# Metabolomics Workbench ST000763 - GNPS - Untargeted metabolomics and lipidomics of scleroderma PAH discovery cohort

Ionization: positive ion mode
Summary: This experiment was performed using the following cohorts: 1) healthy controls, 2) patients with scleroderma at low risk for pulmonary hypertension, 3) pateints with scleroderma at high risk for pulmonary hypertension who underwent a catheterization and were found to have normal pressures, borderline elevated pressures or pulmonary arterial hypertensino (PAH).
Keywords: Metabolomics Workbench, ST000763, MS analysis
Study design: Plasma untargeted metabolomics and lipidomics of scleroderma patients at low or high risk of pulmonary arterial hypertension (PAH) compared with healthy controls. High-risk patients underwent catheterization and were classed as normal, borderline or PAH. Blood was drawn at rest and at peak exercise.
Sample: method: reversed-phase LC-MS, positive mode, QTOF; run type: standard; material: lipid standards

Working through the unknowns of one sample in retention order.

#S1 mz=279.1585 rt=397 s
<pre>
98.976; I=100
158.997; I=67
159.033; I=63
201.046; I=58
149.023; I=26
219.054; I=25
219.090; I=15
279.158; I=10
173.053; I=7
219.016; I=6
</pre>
Reads as calcium adduct ion (CaC10H27N2O4+).

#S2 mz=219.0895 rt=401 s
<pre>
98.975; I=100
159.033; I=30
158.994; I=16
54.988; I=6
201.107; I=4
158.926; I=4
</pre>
Likely metal adduct ion.

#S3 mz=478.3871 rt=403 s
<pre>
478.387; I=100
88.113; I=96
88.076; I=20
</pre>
Ion formula probably C29H52NO4+.
Assigned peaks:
88.076 C4H10NO+
88.113 C5H14N+
478.387 C29H52NO4+ precursor

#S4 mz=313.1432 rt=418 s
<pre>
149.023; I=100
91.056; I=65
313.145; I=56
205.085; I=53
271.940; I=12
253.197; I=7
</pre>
Likely Benzyl butyl phthalate, CCCCOC(=O)c1ccccc1C(=O)OCc1ccccc1 or a close isomer (C19H20O4, [M+H]+).
Assigned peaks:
149.023 C8H5O3+
205.085 C12H13O3+
313.145 C19H21O4+ precursor
Ranked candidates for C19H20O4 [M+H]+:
Benzyl butyl phthalate, CCCCOC(=O)c1ccccc1C(=O)OCc1ccccc1, p=0.45
other, p=0.55

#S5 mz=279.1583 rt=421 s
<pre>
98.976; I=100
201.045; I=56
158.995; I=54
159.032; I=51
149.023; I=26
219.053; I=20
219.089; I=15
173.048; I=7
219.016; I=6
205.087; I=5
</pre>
Reads as calcium adduct ion (CaC10H27N2O4+).

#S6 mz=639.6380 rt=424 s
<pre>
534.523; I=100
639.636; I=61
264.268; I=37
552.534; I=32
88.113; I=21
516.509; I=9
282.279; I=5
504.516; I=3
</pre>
Formula candidates: C40H83N2O3+ (score 0.18, explains 41%).

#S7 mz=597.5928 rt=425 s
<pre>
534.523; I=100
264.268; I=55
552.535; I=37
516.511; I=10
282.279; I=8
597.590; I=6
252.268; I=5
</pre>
Likely the lipid Cer 37:1;O2 (C37H73NO3, [M+NH4]+).
Assigned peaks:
252.268 C17H34N+
264.268 C18H34N+
282.279 C18H36NO+
516.511 C35H66NO+ loss of C2H11NO2
534.523 C35H68NO2+ loss of C2H9NO
552.535 C35H70NO3+ loss of C2H7N
597.590 C37H77N2O3+ precursor

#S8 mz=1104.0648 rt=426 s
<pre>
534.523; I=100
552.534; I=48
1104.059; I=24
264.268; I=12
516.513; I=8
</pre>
Ion formula probably C70H139N2O6+. Some main peaks are unassigned, so the spectrum may be mixed.

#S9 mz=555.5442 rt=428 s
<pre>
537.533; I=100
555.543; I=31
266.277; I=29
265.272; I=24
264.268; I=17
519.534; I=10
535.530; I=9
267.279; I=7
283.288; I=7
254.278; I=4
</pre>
Formula candidates: C34H71N2O3+ (score 0.90, explains 41%). The first would be C34H70N2O3 as [M+H]+. Under C34H71N2O3+: fragments: 537.533 C34H69N2O2+, 264.268 C18H34N+. Losses from the precursor: H2O to 537.533.

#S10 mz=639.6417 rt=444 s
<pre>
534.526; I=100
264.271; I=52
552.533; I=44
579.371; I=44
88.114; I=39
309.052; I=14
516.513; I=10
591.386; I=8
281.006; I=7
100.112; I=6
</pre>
Formula candidates: C40H83N2O3+ (score 0.14, explains 31%). Small ions: 100.112 C6H14N+.

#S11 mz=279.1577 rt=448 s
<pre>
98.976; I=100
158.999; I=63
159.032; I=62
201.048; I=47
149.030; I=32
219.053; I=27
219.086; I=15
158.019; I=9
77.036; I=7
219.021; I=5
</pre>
Reads as calcium adduct ion (CaC10H27N2O4+).

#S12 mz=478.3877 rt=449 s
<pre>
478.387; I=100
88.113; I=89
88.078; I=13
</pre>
Ion formula probably C29H52NO4+.
Assigned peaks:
88.113 C5H14N+
478.387 C29H52NO4+ precursor

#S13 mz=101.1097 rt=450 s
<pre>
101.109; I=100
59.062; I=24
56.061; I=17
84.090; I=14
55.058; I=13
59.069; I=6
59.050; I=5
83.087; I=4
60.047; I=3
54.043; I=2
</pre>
Losses from the precursor: C3H6 to 59.062.

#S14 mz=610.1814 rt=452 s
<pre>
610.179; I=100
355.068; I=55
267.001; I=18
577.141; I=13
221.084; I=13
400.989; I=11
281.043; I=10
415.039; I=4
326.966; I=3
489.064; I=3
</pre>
Likely siloxane background ion.

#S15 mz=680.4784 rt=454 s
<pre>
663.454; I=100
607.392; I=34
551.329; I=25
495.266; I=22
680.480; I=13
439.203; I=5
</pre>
[M+NH4]+ of C42H63O4P, probably Tris(2,4-di-tert-butylphenyl)phosphate, CC(C)(C)c1ccc(OP(=O)(Oc2ccc(C(C)(C)C)cc2C(C)(C)C)Oc2ccc(C(C)(C)C)cc2C(C)(C)C)c(C(C)(C)C)c1.
Assigned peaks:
439.203 C26H32O4P+
495.266 C30H40O4P+
551.329 C34H48O4P+
607.392 C38H56O4P+ loss of C4H11N
663.454 C42H64O4P+ loss of NH3
680.480 C42H67NO4P+ precursor
Ranked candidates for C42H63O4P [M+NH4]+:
Tris(2,4-di-tert-butylphenyl)phosphate, CC(C)(C)c1ccc(OP(=O)(Oc2ccc(C(C)(C)C)cc2C(C)(C)C)Oc2ccc(C(C)(C)C)cc2C(C)(C)C)c(C(C)(C)C)c1, p=0.73
tris(3,5-ditert-butylphenyl) phosphate, CC(C)(C)c1cc(OP(=O)(Oc2cc(C(C)(C)C)cc(C(C)(C)C)c2)Oc2cc(C(C)(C)C)cc(C(C)(C)C)c2)cc(C(C)(C)C)c1, p=0.04
other, p=0.23

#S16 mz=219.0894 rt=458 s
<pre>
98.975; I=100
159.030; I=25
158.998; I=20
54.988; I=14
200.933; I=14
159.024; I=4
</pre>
Likely metal adduct ion.

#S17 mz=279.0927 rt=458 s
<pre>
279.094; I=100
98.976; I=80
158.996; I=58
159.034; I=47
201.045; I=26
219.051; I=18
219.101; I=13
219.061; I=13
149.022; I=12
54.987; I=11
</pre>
Ion formula C18H16OP+; adduct and structure open. Some main peaks are unassigned, so the spectrum may be mixed.

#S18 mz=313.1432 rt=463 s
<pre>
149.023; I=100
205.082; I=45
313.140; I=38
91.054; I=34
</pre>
Likely Benzyl butyl phthalate, CCCCOC(=O)c1ccccc1C(=O)OCc1ccccc1 or a close isomer (C19H20O4, [M+H]+).
Assigned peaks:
91.054 C7H7+
149.023 C8H5O3+
Ranked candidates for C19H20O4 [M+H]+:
Benzyl butyl phthalate, CCCCOC(=O)c1ccccc1C(=O)OCc1ccccc1, p=0.45
other, p=0.55

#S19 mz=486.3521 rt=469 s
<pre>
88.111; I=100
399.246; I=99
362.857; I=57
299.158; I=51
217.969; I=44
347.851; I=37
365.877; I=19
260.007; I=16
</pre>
Ion formula probably C28H49NNaO4+. Another ion of the same compound would help confirm this.

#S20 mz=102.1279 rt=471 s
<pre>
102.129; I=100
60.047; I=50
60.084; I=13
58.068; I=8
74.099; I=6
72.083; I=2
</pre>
Ion formula probably C6H16N+.

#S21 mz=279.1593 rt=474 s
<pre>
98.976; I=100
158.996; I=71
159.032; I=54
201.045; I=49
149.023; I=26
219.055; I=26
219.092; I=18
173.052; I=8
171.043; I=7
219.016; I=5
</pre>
Reads as calcium adduct ion (CaC10H27N2O4+).

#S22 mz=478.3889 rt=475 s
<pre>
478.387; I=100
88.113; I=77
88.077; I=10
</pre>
Ion formula C29H52NO4+; adduct and structure open. This scan alone may not settle the call.
Assigned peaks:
88.113 C5H14N+
478.387 C29H52NO4+ precursor

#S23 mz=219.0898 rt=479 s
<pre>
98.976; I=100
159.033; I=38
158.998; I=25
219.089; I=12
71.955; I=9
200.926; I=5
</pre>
Likely metal adduct ion.

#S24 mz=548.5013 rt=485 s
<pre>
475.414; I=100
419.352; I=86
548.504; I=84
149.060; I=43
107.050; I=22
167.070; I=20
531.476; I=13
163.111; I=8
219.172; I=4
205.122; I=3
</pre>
Likely Irganox 1076, CCCCCCCCCCCCCCCCCCOC(=O)CCc1cc(C(C)(C)C)c(O)c(C(C)(C)C)c1 or a close isomer (C35H62O3, [M+NH4]+).
Assigned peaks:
107.050 C7H7O+
149.060 C9H9O2+
167.070 C9H11O3+
419.352 C27H47O3+
475.414 C31H55O3+ loss of C4H11N
531.476 C35H63O3+ loss of NH3
548.504 C35H66NO3+ precursor
Ranked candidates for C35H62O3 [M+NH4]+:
Irganox 1076, CCCCCCCCCCCCCCCCCCOC(=O)CCc1cc(C(C)(C)C)c(O)c(C(C)(C)C)c1, p=0.39
octadecyl 3-(2,3-ditert-butyl-4-hydroxyphenyl)propanoate, CCCCCCCCCCCCCCCCCCOC(=O)CCc1ccc(O)c(C(C)(C)C)c1C(C)(C)C, p=0.03
other, p=0.58

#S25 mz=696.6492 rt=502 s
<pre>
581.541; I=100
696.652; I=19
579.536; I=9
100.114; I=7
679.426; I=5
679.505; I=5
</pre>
Ion formula probably C43H86NO5+.
Assigned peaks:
579.536 C37H71O4+
696.652 C43H86NO5+ precursor

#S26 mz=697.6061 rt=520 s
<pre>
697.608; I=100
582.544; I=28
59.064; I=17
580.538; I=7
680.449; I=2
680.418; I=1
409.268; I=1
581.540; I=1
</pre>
Likely inorganic or metal-containing ion.

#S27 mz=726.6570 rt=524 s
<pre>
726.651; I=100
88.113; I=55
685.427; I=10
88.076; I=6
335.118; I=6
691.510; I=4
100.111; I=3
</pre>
Formula candidates: C44H88NO6+ (score 0.30, explains 73%). Small ions: 100.111 C6H14N+, 88.113 C5H14N+, 88.076 C4H10NO+.

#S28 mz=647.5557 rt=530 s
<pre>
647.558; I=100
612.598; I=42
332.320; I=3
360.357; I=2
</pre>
Ion formula probably C39H76NaO5+.

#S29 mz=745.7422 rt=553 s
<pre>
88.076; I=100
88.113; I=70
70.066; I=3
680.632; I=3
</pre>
Small ions: 88.113 C5H14N+, 88.076 C4H10NO+.

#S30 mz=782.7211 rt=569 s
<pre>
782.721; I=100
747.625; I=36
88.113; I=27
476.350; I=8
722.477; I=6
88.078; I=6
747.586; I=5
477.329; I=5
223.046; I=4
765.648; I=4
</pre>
Ion formula probably C48H96NO6+. This scan alone may not settle the call.

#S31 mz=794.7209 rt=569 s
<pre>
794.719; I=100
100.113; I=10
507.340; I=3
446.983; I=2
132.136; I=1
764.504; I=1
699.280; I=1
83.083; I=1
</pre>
Ion formula probably C49H96NO6+.
Assigned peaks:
100.113 C6H14N+
794.719 C49H96NO6+ precursor
Ranked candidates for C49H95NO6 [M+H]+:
CC(C)CCC(COC(=O)CCCCCCCCCC(CCCCCCCCCC(=O)OCC(CCC(C)C)C(C)C)C(=O)OCCCN(C)C(C)C)C(C)C, p=0.12
CCN(CC)CCCOC(=O)C(CCCCCCCCCC(=O)OCC(CCC(C)C)C(C)C)CCCCCCCCCC(=O)OCC(CCC(C)C)C(C)C, p=0.04
CCCCCCCCC(CCCCCC)C(=O)OCCCCCCN(CCCCCO)CC(=O)CCCCOC(=O)C(CCCCCC)CCCCCCCC, p=0.04
other, p=0.80

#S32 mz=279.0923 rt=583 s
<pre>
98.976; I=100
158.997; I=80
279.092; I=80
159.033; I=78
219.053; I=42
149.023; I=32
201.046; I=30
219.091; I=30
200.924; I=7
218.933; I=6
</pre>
Likely metal adduct ion.

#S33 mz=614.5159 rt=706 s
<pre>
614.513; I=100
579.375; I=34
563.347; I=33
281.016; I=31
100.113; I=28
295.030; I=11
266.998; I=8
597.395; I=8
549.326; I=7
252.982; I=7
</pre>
Small ions: 100.113 C6H14N+.

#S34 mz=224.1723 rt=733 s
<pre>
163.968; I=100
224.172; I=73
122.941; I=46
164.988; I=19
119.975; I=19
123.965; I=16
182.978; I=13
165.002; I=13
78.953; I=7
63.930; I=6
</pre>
Likely inorganic or metal-containing ion.
